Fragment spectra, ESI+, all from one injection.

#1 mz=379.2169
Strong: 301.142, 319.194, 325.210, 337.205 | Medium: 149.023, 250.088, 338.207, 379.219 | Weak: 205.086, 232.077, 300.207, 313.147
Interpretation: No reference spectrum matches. No formula scored well. Mass differences fit C2H2O to 337.205, C2H4O2 to 319.194. RT = 115 s

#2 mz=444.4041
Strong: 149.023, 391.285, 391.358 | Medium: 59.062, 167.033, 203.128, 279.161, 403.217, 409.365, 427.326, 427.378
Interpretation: Tentative composition C26H54NO4+. RT = 145 s

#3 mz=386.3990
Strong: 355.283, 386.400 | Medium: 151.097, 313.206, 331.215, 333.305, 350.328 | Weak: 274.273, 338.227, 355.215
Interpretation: Tentative composition C24H52NO2+. This scan alone may not settle the call. Some main peaks are unassigned, so the spectrum may be mixed. RT = 136 s

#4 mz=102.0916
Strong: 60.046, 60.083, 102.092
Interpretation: Tentative composition C5H12NO+. Some main peaks are unassigned, so the spectrum may be mixed. RT = 135 s

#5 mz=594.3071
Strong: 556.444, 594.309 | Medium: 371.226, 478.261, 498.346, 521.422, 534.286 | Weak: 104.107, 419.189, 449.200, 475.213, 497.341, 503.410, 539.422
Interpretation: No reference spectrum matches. No formula scored well. Mass differences fit C2H4O2 to 534.286. Low-mass fragments fit 104.107 C5H14NO+. RT = 92 s

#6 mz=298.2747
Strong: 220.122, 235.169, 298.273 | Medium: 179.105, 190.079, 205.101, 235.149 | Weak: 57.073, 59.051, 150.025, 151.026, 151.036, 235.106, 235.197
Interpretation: Tentative composition C18H36NO2+. This spectrum alone may not be enough to confirm it. Some main peaks are unassigned, so the spectrum may be mixed. RT = 112 s

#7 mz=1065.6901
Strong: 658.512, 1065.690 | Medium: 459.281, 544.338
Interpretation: Tentatively the lipid LPC 18:1 (C26H52NO7P, [2M+Na]+). This ion alone may not settle the call. RT = 109 s

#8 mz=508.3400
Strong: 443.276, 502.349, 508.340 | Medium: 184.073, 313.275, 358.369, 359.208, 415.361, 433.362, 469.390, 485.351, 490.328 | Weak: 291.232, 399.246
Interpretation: Tentative composition C25H51NO7P+. RT = 89 s

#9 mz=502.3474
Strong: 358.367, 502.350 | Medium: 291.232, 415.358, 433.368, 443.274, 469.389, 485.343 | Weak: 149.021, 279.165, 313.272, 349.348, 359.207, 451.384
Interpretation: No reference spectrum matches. No formula scored well. Mass differences fit C3H9N to 443.274. RT = 89 s

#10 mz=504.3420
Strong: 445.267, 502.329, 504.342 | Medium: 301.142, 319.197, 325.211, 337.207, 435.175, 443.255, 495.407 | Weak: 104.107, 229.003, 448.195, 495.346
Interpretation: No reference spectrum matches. Candidate ion formulas, none certain: C24H52NNaO6P+ 0.53. Top candidate: [M+Na]+ of C24H52NO6P. Under C24H52NNaO6P+: main product ions: 445.267 C21H43NaO6P+, 325.211 C15H34O5P+, 104.107 C5H14NO+. Mass differences fit C3H9N to 445.267. RT = 116 s

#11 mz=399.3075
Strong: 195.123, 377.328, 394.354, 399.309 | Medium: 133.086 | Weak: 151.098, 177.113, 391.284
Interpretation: The ion is C21H44NaO5+. This ion alone may not settle the call. RT = 128 s

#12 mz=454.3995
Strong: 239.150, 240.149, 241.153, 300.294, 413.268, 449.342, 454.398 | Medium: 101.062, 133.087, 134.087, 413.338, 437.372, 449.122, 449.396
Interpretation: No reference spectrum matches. No formula scored well. Mass differences fit NH3 to 437.372. Low-mass fragments fit 133.087 C6H13O3+. Commonly read as 133.087 (polyethylene glycol unit), though other structures fit. RT = 151 s

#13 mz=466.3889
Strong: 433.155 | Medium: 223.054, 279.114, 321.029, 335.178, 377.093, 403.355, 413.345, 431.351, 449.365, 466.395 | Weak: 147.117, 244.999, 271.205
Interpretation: Ion C28H52NO4+, likely [M+NH4]+ of C28H48O4; structure open. Some main peaks are unassigned, so the spectrum may be mixed. RT = 120 s

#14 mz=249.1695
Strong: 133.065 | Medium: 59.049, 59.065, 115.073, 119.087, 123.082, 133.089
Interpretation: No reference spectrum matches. Candidate ion formulas, none certain: C12H25O5+ 0.21. Low-mass fragments fit 59.049 C3H7O+. RT = 68 s

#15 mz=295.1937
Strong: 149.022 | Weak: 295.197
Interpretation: Tentative composition C14H31O4S+. RT = 132 s

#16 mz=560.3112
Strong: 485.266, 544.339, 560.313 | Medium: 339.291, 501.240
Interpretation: The ion is C26H52KNO7P+. Class: Glycerophospholipids. This ion alone may not settle the call. RT = 106 s.
Fragment ions: 339.291 C21H39O3+ | 501.240 C23H43KO7P+ loss of C3H9N | 560.313 C26H52KNO7P+ precursor

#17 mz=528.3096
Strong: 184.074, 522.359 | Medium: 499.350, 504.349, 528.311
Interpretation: Tentative composition C27H47NO7P+. This spectrum alone may not be enough to confirm it. Some main peaks are unassigned, so the spectrum may be mixed. RT = 92 s

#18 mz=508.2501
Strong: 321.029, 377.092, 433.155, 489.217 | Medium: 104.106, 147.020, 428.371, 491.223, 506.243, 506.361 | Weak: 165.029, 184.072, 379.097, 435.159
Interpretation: Tentative composition C23H42NO7P2+. The selected precursor is its M+2 isotope peak. RT = 130 s

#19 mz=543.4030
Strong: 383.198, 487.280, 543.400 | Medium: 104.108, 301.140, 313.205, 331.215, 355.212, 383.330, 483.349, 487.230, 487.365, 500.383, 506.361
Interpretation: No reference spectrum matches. No formula scored well. Low-mass fragments fit 104.108 C5H14NO+. Commonly read as 104.108 (choline), though other structures fit. RT = 133 s

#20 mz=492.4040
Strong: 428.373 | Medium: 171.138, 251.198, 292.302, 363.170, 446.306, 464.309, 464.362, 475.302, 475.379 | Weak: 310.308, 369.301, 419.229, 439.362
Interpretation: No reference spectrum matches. Candidate ion formulas, none certain: C30H54NO4+ 0.61. Under C30H54NO4+: peaks explained: 475.379 C30H51O4+, 428.373 C25H50NO4+, 171.138 C10H19O2+. RT = 130 s

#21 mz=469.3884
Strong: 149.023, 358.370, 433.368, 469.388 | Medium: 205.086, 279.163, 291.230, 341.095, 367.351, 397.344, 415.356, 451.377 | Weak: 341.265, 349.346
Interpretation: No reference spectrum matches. No formula scored well. Mass differences fit 2 H2O to 433.368, 3 H2O to 415.356. RT = 89 s

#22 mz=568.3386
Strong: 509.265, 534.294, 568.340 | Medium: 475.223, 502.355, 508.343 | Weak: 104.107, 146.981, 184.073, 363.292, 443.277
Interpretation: Tentatively the lipid LPC 20:3 (C28H52NO7P, [M+Na]+). RT = 90 s.
Fragment ions: 104.107 C5H14NO+ | 146.981 C2H5NaO4P+ | 509.265 C25H43NaO7P+ loss of C3H9N | 568.340 C28H52NNaO7P+ precursor

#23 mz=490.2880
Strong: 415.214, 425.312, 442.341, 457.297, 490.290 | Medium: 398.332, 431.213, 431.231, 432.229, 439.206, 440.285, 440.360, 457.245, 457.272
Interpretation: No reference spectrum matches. No formula scored well. Mass differences fit C3H9N to 431.213. RT = 65 s

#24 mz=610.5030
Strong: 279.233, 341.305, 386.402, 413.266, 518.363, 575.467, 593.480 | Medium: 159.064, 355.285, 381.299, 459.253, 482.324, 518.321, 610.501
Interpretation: Tentative composition C36H68NO6+. RT = 136 s.
Fragment ions: 159.064 C7H11O4+ | 279.233 C18H31O2+ | 341.305 C21H41O3+ | 355.285 C21H39O4+ | 381.299 C23H41O4+ | 575.467 C36H63O5+ loss of H2O + NH3 | 593.480 C36H65O6+ loss of NH3 | 610.501 C36H68NO6+ precursor

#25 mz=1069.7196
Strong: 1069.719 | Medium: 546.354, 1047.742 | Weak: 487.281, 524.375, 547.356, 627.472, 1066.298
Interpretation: Tentative composition C52H108N2NaO14P2+. RT = 139 s

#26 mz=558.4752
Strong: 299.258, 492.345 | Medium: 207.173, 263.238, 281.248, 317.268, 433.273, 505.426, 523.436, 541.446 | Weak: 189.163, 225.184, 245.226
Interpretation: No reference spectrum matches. No formula scored well. Mass differences fit NH3 to 541.446, H2O + NH3 to 523.436. RT = 111 s

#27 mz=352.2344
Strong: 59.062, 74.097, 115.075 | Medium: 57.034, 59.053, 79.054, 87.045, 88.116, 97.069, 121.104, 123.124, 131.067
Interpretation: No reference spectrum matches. No formula scored well. Low-mass fragments fit 87.045 C4H7O2+, 79.054 C6H7+, 74.097 C4H12N+, 57.034 C3H5O+. RT = 117 s

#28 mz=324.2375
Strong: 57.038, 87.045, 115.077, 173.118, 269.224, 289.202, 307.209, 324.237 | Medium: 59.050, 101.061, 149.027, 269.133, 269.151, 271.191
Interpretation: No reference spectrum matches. No formula scored well. Mass differences fit NH3 to 307.209. Low-mass fragments fit 101.061 C5H9O2+, 59.050 C3H7O+. RT = 64 s

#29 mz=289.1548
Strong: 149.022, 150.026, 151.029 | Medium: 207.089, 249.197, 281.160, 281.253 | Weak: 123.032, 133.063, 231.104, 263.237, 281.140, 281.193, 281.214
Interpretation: The ion is C12H27NaO4P+. This ion alone may not settle the call. RT = 69 s

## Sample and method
Method: QTOF positive mode
Run type: pooled QC
Study: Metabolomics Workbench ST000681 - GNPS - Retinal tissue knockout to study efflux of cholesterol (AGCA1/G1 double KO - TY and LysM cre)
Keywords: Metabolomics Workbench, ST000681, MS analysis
